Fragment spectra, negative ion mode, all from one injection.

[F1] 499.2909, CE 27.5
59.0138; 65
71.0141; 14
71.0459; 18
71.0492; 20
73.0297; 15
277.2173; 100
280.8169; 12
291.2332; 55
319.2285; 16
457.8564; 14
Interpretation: Best ion formula, uncertain: C26H43O9-.
Fragment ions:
  319.2285 = C20H31O3-
  291.2332 = C19H31O2-
  277.2173 = C18H29O2-
  73.0297 = C3H5O2-
  71.0141 = C3H3O2-
  59.0138 = C2H3O2-

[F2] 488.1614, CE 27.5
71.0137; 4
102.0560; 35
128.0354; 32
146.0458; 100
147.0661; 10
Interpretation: Small ions: 128.0354 C5H6NO3-, 102.0560 C4H8NO2-. Tentative formulas, best first: C30H22N3O4- (score 0.37, explains 76%). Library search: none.

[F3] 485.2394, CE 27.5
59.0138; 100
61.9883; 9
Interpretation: Best ion formula, uncertain: C24H37O10-.
Fragment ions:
  59.0138 = C2H3O2-

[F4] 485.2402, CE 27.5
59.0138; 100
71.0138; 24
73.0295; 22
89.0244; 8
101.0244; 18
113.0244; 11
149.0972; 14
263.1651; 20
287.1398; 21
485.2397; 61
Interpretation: Best ion formula, uncertain: C24H37O10-.
Fragment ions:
  485.2397 = C24H37O10- precursor
  263.1651 = C16H23O3-
  149.0972 = C10H13O-
  113.0244 = C5H5O3-
  101.0244 = C4H5O3-
  89.0244 = C3H5O3-
  73.0295 = C3H5O2-
  71.0138 = C3H3O2-
  59.0138 = C2H3O2-

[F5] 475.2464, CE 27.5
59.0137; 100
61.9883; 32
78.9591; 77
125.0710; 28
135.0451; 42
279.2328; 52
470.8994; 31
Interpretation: Best ion formula, uncertain: C23H40O8P-.
Fragment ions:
  279.2328 = C18H31O2-
  135.0451 = C8H7O2-
  78.9591 = O3P-
  59.0137 = C2H3O2-

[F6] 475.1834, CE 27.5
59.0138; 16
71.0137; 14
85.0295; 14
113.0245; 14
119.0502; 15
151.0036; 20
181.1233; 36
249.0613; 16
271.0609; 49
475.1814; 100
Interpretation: The ion is C21H31O12-.
Fragment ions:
  475.1814 = C21H31O12- precursor
  249.0613 = C9H13O8-
  181.1233 = C11H17O2-
  119.0502 = C8H7O-
  113.0245 = C5H5O3-
  85.0295 = C4H5O2-
  71.0137 = C3H3O2-
  59.0138 = C2H3O2-

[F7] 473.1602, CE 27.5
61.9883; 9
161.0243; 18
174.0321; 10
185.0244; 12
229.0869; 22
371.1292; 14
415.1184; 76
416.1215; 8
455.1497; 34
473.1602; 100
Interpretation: Best ion formula, uncertain: C23H26ClN4O5-.
Fragment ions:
  473.1602 = C23H26ClN4O5- precursor
  455.1497 = C23H24ClN4O4- loss of H2O
  415.1184 = C20H20ClN4O4- loss of C3H6O
  371.1292 = C19H20ClN4O2-

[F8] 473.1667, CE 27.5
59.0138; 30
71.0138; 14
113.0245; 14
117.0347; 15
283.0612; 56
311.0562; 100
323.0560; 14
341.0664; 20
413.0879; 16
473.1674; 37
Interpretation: The ion is C21H29O12-. Some main peaks are unassigned, so the spectrum may be mixed.

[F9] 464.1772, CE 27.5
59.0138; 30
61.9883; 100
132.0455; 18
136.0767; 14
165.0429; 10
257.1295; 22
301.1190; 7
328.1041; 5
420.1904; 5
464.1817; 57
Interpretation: Small ions: 136.0767 C8H10NO-, 59.0138 C2H3O2-. No confident formula. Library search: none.

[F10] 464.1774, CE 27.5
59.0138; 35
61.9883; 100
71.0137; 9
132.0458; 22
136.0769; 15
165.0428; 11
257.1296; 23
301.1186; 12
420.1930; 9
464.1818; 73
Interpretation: Small ions: 136.0769 C8H10NO-, 71.0137 C3H3O2-, 59.0138 C2H3O2-. No confident formula. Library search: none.

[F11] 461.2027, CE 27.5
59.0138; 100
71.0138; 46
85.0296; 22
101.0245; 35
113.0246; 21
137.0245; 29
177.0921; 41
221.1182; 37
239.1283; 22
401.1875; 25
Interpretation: Likely formula C19H30O9 ([M+CH3COO]-, ion C21H33O11-).
Fragment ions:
  221.1182 = C13H17O3-
  177.0921 = C11H13O2-
  137.0245 = C7H5O3-
  113.0246 = C5H5O3-
  101.0245 = C4H5O3-
  85.0296 = C4H5O2-
  71.0138 = C3H3O2-
  59.0138 = C2H3O2-

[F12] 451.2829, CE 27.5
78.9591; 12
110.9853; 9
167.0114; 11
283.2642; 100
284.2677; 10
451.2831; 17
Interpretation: Likely CCCCCCCCCCCCCCCCCC(=O)OCC(O)COP(=O)(O)OC or a close isomer (C22H45O7P, [M-H]-).
Structure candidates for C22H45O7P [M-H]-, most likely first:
  CCCCCCCCCCCCCCCCCC(=O)OCC(O)COP(=O)(O)OC: 0.72
  CCCCCCCCCCCCCCCCCC(=O)OC(CO)COP(=O)(O)OC (in silico): 0.03
  other: 0.25
Fragment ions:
  451.2831 = C22H44O7P- precursor
  283.2642 = C18H35O2-
  167.0114 = C4H8O5P-
  110.9853 = CH4O4P-
  78.9591 = O3P-

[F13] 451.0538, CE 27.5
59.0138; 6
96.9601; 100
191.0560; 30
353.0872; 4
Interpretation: Best ion formula, uncertain: C16H19O13S-.
Structure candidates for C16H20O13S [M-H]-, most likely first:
  O=C(CC(OS(=O)(=O)O)c1ccc(O)c(O)c1)OC1CC(O)(C(=O)O)CC(O)C1O (in silico): 0.11
  other: 0.89
Fragment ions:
  191.0560 = C7H11O6-
  96.9601 = HO4S-
  59.0138 = C2H3O2-

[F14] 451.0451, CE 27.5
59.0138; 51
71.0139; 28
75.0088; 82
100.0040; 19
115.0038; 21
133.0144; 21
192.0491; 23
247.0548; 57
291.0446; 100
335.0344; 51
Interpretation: Small ions: 115.0038 C4H3O4-, 100.0040 C3H2NO3-, 75.0088 C2H3O3-, 71.0139 C3H3O2-, 59.0138 C2H3O2-. Tentative formulas, best first: C18H15N2O10S- (score 0.34, explains 100%). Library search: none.

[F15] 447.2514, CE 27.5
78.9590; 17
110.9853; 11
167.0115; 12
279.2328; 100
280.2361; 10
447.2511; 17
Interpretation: Tentatively CCCCCC=CCC=CCCCCCCCC(=O)OCC(O)COP(=O)(O)OC or a related isomer (C22H41O7P, [M-H]-).
Structure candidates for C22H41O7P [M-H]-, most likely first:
  CCCCCC=CCC=CCCCCCCCC(=O)OCC(O)COP(=O)(O)OC: 0.54
  CCCCCC=CCC=CCCCCCCCC(=O)OC(CO)COP(=O)(O)OC (in silico): 0.06
  other: 0.40
Fragment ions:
  447.2511 = C22H40O7P- precursor
  279.2328 = C18H31O2-
  167.0115 = C4H8O5P-
  110.9853 = CH4O4P-
  78.9590 = O3P-

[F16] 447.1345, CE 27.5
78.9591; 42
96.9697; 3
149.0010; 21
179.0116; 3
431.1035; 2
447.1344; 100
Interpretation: Best ion formula, uncertain: C19H29O8P2-.
Structure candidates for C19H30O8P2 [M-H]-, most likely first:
  CC(C)(C)c1ccc(OP2(=O)OCC3(COP(=O)(O)OC3)CO2)c(C(C)(C)C)c1: 0.47
  other: 0.53
Fragment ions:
  447.1344 = C19H29O8P2- precursor
  431.1035 = C18H25O8P2- loss of CH4
  179.0116 = C5H8O5P-
  149.0010 = C4H6O4P-
  96.9697 = H2O4P-
  78.9591 = O3P-

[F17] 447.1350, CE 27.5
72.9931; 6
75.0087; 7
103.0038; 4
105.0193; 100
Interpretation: Small ions: 105.0193 C3H5O4-, 75.0087 C2H3O3-, 72.9931 C2HO3-. No confident formula. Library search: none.

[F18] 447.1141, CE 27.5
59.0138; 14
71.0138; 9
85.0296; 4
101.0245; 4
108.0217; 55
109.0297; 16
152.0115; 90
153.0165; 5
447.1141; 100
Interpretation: Tentatively O=C(O)c1cc(OC2OC(CO)C(O)C(O)C2OC2OCC(O)(CO)C2O)ccc1O or a related isomer (C18H24O13, [M-H]-). Likely class: Organooxygen compounds.
Structure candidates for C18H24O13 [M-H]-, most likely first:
  O=C(O)c1cc(OC2OC(CO)C(O)C(O)C2OC2OCC(O)(CO)C2O)ccc1O: 0.64
  other: 0.36
Fragment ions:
  447.1141 = C18H23O13- precursor
  152.0115 = C7H4O4-•
  109.0297 = C6H5O2-
  108.0217 = C6H4O2-•
  101.0245 = C4H5O3-
  85.0296 = C4H5O2-
  71.0138 = C3H3O2-
  59.0138 = C2H3O2-

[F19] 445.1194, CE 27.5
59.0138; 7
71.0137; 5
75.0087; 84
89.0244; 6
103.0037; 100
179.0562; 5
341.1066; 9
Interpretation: Small ions: 103.0037 C3H3O4-, 89.0244 C3H5O3-, 75.0087 C2H3O3-, 59.0138 C2H3O2-. Tentative formulas, best first: C20H21N4O6S- (score 0.31, explains 91%). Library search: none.

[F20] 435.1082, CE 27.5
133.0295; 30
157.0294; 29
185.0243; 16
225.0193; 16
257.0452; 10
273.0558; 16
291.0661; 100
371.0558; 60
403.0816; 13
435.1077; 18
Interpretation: Best ion formula, uncertain: C24H19O8-.
Fragment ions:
  435.1077 = C24H19O8- precursor
  291.0661 = C18H11O4-
  257.0452 = C14H9O5-
  133.0295 = C8H5O2-

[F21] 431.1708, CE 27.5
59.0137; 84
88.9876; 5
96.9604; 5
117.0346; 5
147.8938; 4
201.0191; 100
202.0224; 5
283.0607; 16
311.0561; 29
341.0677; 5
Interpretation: Best ion formula, uncertain: C23H27O8-.
Structure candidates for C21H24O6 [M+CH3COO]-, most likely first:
  6',7'-Dihydroxybergamottin, CC(=CCOc1c2ccoc2cc2oc(=O)ccc12)CCC(O)C(C)(C)O: 0.22
  CC(=CCOc1c2occc2cc2ccc(=O)oc12)CCC(O)C(C)(C)O: 0.04
  other: 0.74
Fragment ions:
  117.0346 = C8H5O-
  88.9876 = C2HO4-
  59.0137 = C2H3O2-

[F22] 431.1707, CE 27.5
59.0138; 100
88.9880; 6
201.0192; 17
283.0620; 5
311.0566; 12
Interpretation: Best ion formula, uncertain: C23H27O8-.
Structure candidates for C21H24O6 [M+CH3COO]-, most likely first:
  6',7'-Dihydroxybergamottin, CC(=CCOc1c2ccoc2cc2oc(=O)ccc12)CCC(O)C(C)(C)O: 0.22
  CC(=CCOc1c2occc2cc2ccc(=O)oc12)CCC(O)C(C)(C)O: 0.04
  other: 0.74
Fragment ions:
  283.0620 = C16H11O5-
  88.9880 = C2HO4-
  59.0138 = C2H3O2-

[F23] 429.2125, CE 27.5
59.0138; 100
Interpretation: Likely formula C21H34O9 ([M-H]-, ion C21H33O9-).
Fragment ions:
  59.0138 = C2H3O2-

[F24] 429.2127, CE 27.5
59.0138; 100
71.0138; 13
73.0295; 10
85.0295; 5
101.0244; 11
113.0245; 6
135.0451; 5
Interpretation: Likely formula C21H34O9 ([M-H]-, ion C21H33O9-).
Fragment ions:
  135.0451 = C8H7O2-
  113.0245 = C5H5O3-
  101.0244 = C4H5O3-
  85.0295 = C4H5O2-
  73.0295 = C3H5O2-
  71.0138 = C3H3O2-
  59.0138 = C2H3O2-

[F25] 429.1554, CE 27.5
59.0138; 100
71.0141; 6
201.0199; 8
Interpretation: Best ion formula, uncertain: C23H25O8-.
Fragment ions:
  71.0141 = C3H3O2-
  59.0138 = C2H3O2-

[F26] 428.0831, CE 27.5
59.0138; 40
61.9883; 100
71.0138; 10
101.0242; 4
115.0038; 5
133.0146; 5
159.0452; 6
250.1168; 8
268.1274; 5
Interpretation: Small ions: 115.0038 C4H3O4-, 71.0138 C3H3O2-, 59.0138 C2H3O2-. No confident formula. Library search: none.

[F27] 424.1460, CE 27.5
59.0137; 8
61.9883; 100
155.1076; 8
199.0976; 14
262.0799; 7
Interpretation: Small ions: 155.1076 C9H15O2-, 59.0137 C2H3O2-. No confident formula. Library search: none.

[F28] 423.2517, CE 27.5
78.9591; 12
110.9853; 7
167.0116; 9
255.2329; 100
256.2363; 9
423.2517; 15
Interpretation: Tentatively CCCCCCCCCCCCCCCC(=O)OCC(O)COP(=O)(O)OC or a related isomer (C20H41O7P, [M-H]-). Likely class: Glycerophospholipids.
Structure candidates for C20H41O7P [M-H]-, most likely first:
  CCCCCCCCCCCCCCCC(=O)OCC(O)COP(=O)(O)OC: 0.56
  CCCCCCCCCCCCCCCC(=O)OC(CO)COP(=O)(O)OC (in silico): 0.04
  (2-methoxy-3-phosphonooxypropyl) hexadecanoate, CCCCCCCCCCCCCCCC(=O)OCC(COP(=O)(O)O)OC: 0.04
  other: 0.36
Fragment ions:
  423.2517 = C20H40O7P- precursor
  255.2329 = C16H31O2-
  167.0116 = C4H8O5P-
  110.9853 = CH4O4P-
  78.9591 = O3P-

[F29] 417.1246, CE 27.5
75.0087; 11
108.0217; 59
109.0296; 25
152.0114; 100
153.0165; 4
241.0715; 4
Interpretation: Small ions: 109.0296 C6H5O2-, 75.0087 C2H3O3-. No confident formula. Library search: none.

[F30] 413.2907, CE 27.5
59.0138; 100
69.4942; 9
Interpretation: Likely formula C23H42O6 ([M-H]-, ion C23H41O6-).
Fragment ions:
  59.0138 = C2H3O2-

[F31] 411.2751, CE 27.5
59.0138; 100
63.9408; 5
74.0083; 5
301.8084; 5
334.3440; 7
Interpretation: Likely formula C23H40O6 ([M-H]-, ion C23H39O6-).
Fragment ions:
  59.0138 = C2H3O2-

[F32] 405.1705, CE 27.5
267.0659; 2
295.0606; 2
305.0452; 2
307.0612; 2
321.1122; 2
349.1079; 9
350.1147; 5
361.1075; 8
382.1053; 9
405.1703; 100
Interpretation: The ion is C25H25O5-.

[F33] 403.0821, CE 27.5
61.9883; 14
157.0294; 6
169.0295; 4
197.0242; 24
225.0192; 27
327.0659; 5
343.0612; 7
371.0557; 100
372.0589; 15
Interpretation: Mass differences fit CH4O to 371.0557. Tentative formulas, best first: C15H19N2O9S- (score 0.73, explains 82%). If C15H19N2O9S-: peaks explained: 371.0557 C14H15N2O8S-, 343.0612 C13H15N2O7S-, 327.0659 C13H15N2O6S-. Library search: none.

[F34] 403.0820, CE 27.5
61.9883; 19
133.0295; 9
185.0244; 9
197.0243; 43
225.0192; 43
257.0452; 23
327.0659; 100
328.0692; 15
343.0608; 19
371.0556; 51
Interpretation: Mass differences fit CH4O to 371.0556, C2H4O2 to 343.0608. Tentative formulas, best first: C15H19N2O9S- (score 0.76, explains 89%). If C15H19N2O9S-: peaks explained: 371.0556 C14H15N2O8S-, 343.0608 C13H15N2O7S-, 327.0659 C13H15N2O6S-, 133.0295 C8H5O2-. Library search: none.

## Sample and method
Source given for the study: Ficus carica
Mass spectrometer: Q Exactive
Study: Reference metabolome of Ficus carica, several tissues, redundant spectra removed
